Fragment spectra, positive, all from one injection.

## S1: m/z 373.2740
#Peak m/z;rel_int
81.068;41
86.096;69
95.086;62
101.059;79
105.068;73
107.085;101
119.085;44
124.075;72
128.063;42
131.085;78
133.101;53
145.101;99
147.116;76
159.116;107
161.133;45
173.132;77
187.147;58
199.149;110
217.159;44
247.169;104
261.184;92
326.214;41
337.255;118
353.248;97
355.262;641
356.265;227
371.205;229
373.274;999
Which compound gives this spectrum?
Precursor loses H2O to 355.262. Small ions: 173.132 C13H17+, 159.116 C12H15+, 145.101 C11H13+, 133.101 C10H13+, 131.085 C10H11+, 119.085 C9H11+, 101.059 C5H9O2+, 95.086 C7H11+, 86.096 C5H12N+. No formula scored well. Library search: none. RT 184 s.

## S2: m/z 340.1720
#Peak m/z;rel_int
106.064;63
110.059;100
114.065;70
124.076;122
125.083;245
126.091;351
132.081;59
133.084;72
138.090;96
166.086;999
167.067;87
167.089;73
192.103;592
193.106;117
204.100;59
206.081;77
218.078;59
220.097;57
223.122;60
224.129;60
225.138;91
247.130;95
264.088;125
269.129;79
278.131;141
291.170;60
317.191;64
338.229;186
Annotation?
Small ions: 126.091 C7H12NO+, 106.064 C7H8N+. No formula scored well. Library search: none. RT 189 s.

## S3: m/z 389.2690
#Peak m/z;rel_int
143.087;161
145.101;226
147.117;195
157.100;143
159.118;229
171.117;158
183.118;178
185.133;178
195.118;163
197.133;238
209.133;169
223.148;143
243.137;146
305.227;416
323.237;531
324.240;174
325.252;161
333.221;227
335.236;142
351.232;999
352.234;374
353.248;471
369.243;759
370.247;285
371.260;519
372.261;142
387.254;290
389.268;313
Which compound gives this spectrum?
Composition C24H37O4+; not identified further. RT 193 s.

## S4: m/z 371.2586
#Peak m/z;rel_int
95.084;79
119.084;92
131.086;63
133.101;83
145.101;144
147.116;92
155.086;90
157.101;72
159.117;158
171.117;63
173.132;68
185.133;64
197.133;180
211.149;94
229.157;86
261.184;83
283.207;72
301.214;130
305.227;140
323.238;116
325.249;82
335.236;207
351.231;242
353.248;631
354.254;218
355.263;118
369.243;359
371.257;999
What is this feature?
Likely formula C24H38O5 ([M+H-2H2O]+, ion C24H35O3+). RT 194 s.

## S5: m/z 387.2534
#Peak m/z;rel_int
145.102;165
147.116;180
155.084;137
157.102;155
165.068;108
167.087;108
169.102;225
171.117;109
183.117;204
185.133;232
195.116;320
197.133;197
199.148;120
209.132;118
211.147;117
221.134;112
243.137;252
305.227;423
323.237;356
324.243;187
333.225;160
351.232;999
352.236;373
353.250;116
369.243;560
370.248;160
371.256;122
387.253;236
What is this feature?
Composition C24H35O4+; not identified further. RT 194 s.

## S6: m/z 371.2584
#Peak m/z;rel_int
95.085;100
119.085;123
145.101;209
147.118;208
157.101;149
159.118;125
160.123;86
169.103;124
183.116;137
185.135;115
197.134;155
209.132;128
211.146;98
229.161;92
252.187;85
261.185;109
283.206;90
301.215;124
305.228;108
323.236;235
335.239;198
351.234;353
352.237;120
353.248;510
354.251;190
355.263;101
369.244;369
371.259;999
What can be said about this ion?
Composition C24H35O3+; not identified further. RT 194 s.

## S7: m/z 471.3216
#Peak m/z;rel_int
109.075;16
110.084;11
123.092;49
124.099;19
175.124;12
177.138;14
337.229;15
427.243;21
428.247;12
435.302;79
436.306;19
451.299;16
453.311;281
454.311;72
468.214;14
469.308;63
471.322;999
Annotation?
Best ion formula, uncertain: C28H43N2O4+. RT 195 s.
Peak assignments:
  109.075 C6H9N2+
  123.092 C7H11N2+
  177.138 C11H17N2+
  453.311 C28H41N2O3+ (H2O lost)
  471.322 C28H43N2O4+ precursor

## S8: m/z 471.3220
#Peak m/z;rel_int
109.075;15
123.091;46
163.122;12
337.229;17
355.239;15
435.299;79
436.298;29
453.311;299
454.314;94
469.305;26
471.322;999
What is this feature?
Best ion formula, uncertain: C28H43N2O4+. RT 196 s.

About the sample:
Organism: Homo sapiens
Mass spectrometer: maXis
Extract: 90% ethanol
Material: feces (swab extract)
Method: RP C18 LC-MS/MS positive, maXis qTOF
Data set: AMG 500 antibiotics 09222016
Accession: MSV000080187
